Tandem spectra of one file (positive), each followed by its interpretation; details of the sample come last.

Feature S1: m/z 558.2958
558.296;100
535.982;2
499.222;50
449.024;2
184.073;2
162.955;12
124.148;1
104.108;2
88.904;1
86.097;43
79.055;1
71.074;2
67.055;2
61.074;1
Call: Likely the lipid LPC 18:2 (C26H50NO7P, [M+K]+). Confidence 0.76. Collision energy 27.5.
Assigned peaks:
558.296 = C26H50KNO7P+ precursor
499.222 = C23H41KO7P+
162.955 = C2H5KO4P+
86.097 = C5H12N+

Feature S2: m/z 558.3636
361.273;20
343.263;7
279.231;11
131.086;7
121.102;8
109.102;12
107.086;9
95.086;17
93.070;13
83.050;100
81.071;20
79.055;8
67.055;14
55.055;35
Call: Tentative composition C29H52NO9+. Confidence 0.83. Collision energy 27.5.
Assigned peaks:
361.273 = C23H37O3+
279.231 = C18H31O2+
131.086 = C10H11+
121.102 = C9H13+
109.102 = C8H13+
107.086 = C8H11+
95.086 = C7H11+
93.070 = C7H9+
83.050 = C5H7O+
81.071 = C6H9+
79.055 = C6H7+
67.055 = C5H7+
55.055 = C4H7+

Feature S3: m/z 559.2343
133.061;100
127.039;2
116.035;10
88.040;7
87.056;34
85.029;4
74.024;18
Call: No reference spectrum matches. Ranked ion formulas (unconfirmed): C21H39N2O15+ (score 0.38, explains 86%). By mass alone: 116.035 C4H6NO3+, 88.040 C3H6NO2+, 87.056 C3H7N2O+. Collision energy 27.5.

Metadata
Organism listed for the study: Coptis chinensis
MS platform: Q Exactive
Title: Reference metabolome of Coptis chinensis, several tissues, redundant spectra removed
